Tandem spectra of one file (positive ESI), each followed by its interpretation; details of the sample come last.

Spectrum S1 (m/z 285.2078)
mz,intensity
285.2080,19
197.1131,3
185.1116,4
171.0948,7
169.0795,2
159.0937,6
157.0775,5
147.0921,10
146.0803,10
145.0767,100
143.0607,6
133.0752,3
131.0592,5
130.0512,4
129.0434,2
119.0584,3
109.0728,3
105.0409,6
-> Small ions: 147.0921 C9H11N2+, 143.0607 C9H7N2+. It comes off at 4.5 min.

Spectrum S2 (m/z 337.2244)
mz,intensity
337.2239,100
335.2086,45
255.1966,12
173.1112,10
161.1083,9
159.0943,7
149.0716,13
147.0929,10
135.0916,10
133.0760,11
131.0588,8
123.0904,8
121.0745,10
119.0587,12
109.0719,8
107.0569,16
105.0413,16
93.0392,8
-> Small ions: 135.0916 C8H11N2+, 133.0760 C8H9N2+. Tentative formulas, best first: C17H29N4O3+ 0.48. It comes off at 4.5 min.

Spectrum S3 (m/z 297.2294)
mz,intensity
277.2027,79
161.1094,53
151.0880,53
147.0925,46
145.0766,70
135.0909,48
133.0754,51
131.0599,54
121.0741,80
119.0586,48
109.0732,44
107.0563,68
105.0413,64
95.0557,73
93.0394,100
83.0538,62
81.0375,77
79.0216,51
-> Small ions: 135.0909 C8H11N2+, 133.0754 C8H9N2+. It comes off at 4.5 min.

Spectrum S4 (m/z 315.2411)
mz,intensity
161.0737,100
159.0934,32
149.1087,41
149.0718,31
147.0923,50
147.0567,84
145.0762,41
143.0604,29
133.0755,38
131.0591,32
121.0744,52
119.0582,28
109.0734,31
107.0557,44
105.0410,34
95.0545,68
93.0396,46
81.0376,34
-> Small ions: 133.0755 C8H9N2+. It comes off at 4.5 min.

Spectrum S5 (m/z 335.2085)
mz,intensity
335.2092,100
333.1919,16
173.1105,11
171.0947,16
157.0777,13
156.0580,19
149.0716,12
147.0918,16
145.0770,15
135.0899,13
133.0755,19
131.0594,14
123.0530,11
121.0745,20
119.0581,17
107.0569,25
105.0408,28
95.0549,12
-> Small ions: 147.0918 C9H11N2+, 133.0755 C8H9N2+. It comes off at 4.5 min.

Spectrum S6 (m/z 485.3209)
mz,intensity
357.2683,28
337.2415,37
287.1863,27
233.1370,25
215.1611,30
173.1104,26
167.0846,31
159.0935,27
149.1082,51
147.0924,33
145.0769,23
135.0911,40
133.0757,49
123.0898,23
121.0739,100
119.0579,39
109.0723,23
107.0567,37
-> Small ions: 135.0911 C8H11N2+, 133.0757 C8H9N2+. It comes off at 4.5 min.

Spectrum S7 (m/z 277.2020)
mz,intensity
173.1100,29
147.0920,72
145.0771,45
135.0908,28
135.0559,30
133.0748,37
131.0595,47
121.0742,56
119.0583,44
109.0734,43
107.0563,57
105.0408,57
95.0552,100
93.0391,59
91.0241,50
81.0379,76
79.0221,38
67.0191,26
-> Small ions: 147.0920 C9H11N2+, 135.0908 C8H11N2+, 131.0595 C8H7N2+. It comes off at 4.5 min.

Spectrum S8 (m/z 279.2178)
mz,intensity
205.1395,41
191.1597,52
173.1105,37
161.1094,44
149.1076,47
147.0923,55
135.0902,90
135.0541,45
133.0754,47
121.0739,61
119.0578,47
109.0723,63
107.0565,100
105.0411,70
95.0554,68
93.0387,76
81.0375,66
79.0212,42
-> Small ions: 149.1076 C9H13N2+, 133.0754 C8H9N2+. It comes off at 4.6 min.

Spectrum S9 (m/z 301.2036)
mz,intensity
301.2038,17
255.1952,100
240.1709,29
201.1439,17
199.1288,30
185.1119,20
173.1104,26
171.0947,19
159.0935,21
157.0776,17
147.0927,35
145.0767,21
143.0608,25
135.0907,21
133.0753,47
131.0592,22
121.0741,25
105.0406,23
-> Small ions: 143.0608 C9H7N2+, 133.0753 C8H9N2+. It comes off at 4.6 min.

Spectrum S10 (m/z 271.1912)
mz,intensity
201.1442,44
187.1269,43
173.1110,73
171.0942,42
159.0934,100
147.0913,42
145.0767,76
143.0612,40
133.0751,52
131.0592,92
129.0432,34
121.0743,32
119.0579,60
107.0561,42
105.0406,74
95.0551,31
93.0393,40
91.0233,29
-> Small ions: 147.0913 C9H11N2+, 133.0751 C8H9N2+. It comes off at 4.6 min.

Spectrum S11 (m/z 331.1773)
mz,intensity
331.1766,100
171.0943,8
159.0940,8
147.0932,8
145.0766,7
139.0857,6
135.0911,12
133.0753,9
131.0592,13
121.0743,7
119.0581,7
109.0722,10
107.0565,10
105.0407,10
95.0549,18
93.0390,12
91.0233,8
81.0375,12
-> Small ions: 135.0911 C8H11N2+, 133.0753 C8H9N2+. It comes off at 4.6 min.

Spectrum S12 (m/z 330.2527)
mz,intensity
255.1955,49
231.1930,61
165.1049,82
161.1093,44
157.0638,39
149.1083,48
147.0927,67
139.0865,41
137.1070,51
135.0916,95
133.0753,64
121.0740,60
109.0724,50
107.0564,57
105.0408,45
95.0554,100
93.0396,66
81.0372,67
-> Small ions: 137.1070 C8H13N2+, 135.0916 C8H11N2+, 133.0753 C8H9N2+. It comes off at 4.7 min.

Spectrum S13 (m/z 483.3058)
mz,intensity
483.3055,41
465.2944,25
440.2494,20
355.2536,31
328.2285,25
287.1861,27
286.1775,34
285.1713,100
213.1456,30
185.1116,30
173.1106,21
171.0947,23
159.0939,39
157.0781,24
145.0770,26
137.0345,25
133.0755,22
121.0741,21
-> Mass differences fit H2O to 465.2944. Small ions: 133.0755 C8H9N2+. It comes off at 4.7 min.

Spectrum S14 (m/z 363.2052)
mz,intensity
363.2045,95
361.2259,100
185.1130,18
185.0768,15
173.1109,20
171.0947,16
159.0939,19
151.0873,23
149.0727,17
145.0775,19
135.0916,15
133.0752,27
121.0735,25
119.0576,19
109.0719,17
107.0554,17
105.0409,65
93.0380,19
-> Small ions: 135.0916 C8H11N2+, 133.0752 C8H9N2+. It comes off at 4.7 min.

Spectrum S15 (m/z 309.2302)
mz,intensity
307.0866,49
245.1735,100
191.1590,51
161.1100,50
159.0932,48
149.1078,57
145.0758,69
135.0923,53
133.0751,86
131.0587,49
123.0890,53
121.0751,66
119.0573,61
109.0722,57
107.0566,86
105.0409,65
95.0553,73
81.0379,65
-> Small ions: 145.0758 C9H9N2+. It comes off at 4.7 min.

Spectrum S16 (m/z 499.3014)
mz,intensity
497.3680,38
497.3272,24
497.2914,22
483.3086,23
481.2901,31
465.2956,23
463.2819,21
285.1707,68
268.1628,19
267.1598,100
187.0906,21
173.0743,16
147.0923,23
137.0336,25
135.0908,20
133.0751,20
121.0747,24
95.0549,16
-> Mass differences fit H2O to 481.2901. Small ions: 135.0908 C8H11N2+. It comes off at 4.7 min.

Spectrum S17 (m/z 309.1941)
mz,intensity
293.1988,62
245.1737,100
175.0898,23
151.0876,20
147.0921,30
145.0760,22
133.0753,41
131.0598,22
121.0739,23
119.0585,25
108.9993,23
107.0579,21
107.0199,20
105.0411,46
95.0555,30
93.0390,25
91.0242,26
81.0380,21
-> Small ions: 147.0921 C9H11N2+, 145.0760 C9H9N2+, 133.0753 C8H9N2+, 131.0598 C8H7N2+. Tentative formulas, best first: C15H25N4O3+ 0.09. It comes off at 4.8 min.

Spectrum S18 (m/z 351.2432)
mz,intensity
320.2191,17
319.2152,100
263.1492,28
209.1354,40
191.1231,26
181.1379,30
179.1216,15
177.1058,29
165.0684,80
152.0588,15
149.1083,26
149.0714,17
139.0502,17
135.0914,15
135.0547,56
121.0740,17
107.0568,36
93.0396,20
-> Tentative composition C23H31N2O+. A better scan would help confirm this. Some main peaks are unassigned, so the spectrum may be mixed. It comes off at 4.8 min.

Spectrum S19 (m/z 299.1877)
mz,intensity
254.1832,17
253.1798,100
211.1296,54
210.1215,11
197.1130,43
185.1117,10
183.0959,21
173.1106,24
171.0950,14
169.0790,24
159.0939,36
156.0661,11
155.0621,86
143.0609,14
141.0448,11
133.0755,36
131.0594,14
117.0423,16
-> Small ions: 143.0609 C9H7N2+, 141.0448 C9H5N2+, 133.0755 C8H9N2+. It comes off at 4.8 min.

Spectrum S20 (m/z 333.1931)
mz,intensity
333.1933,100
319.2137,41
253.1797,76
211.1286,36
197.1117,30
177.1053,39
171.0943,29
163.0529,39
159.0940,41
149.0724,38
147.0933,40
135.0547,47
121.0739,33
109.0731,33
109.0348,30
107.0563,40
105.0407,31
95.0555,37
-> Tentative composition C17H25N4O3+. A better scan would help confirm this. It comes off at 4.8 min.

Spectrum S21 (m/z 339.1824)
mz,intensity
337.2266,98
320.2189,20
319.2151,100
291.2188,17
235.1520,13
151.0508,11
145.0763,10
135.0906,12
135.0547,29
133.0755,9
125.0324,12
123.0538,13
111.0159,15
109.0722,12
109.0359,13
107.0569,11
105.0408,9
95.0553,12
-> Small ions: 145.0763 C9H9N2+, 133.0755 C8H9N2+. It comes off at 4.8 min.

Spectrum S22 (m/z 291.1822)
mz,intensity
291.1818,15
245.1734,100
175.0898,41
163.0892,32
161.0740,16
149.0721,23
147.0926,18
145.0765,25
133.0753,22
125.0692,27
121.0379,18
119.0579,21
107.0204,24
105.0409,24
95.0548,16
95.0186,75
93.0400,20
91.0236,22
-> Small ions: 145.0765 C9H9N2+, 133.0753 C8H9N2+. It comes off at 4.8 min.

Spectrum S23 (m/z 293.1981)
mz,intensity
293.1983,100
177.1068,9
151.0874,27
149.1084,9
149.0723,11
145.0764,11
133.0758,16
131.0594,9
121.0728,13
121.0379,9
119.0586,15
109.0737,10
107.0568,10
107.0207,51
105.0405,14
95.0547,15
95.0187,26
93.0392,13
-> Small ions: 145.0764 C9H9N2+, 133.0758 C8H9N2+. It comes off at 4.9 min.

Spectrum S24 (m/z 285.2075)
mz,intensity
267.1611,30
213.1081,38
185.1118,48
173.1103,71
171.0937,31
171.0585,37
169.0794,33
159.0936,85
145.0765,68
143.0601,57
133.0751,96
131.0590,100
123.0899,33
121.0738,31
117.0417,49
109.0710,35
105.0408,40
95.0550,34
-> Small ions: 143.0601 C9H7N2+. It comes off at 4.9 min.

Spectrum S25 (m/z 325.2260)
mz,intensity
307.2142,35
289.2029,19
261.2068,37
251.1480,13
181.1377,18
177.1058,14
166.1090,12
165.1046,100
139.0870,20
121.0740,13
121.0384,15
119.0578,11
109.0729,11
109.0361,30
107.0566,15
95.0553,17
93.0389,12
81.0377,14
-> Mass differences fit H2O to 307.2142. Small ions: 139.0870 C7H11N2O+. It comes off at 4.9 min.

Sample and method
Organism or sample type: Clitocybe nebularis
MS platform: impact HD
Sample: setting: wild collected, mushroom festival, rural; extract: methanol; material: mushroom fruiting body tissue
Project: Mount Pisgah Mushrooms 2019 Samples
Keywords: Mushrooms, Mount Pisgah
